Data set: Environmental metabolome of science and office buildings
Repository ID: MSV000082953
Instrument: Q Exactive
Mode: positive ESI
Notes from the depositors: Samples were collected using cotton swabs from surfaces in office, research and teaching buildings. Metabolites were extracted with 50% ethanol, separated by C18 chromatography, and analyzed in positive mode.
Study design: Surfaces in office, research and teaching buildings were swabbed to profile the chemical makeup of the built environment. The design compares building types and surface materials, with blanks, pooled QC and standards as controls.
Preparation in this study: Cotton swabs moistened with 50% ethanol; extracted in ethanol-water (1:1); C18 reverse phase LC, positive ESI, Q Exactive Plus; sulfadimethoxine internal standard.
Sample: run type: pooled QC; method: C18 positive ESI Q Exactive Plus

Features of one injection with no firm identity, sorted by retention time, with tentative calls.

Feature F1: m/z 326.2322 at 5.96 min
81.070 <10.1> (C6H9+)
95.085 <12.6> (C7H11+)
105.033 <69.0> (C7H5O+)
109.101 <7.7> (C8H13+)
110.060 <9.8> (C6H8NO+)
121.101 <8.5> (C9H13+)
149.060 <100.0> (C9H9O2+)
150.063 <8.8>
156.065 <28.7> (C7H10NO3+)
280.227 <7.6> (C17H30NO2+)
Annotation: Tentatively the lipid FA 16:2;O amide of glycine (C18H31NO4, [M+H]+).

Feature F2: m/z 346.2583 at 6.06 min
58.065 <96.6> (C3H8N+)
69.070 <24.0> (C5H9+)
81.070 <31.6> (C6H9+)
83.085 <36.5> (C6H11+)
95.085 <44.8> (C7H11+)
105.070 <30.4> (C8H9+)
113.060 <28.8> (C6H9O2+)
133.065 <100.0> (C9H9O+)
212.237 <91.3> (C14H30N+)
311.222 <30.2> (C18H31O4+)
Annotation: Tentative composition C18H36NO5+. This scan alone may not settle the call.

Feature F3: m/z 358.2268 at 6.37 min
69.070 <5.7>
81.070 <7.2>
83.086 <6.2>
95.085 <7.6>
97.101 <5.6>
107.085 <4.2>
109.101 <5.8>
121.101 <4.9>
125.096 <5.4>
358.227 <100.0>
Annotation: Low-mass fragments fit 125.096 C8H13O+, 121.101 C9H13+, 109.101 C8H13+, 107.085 C8H11+, 97.101 C7H13+, 95.085 C7H11+, 83.086 C6H11+, 81.070 C6H9+, 69.070 C5H9+.

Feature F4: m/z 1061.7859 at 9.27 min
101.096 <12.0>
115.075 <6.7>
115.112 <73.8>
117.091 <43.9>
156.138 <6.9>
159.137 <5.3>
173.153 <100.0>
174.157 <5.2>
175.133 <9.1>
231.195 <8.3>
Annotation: Low-mass fragments fit 173.153 C10H21O2+, 159.137 C9H19O2+, 156.138 C9H18NO+, 117.091 C6H13O2+, 115.112 C7H15O+, 115.075 C6H11O2+, 101.096 C6H13O+.
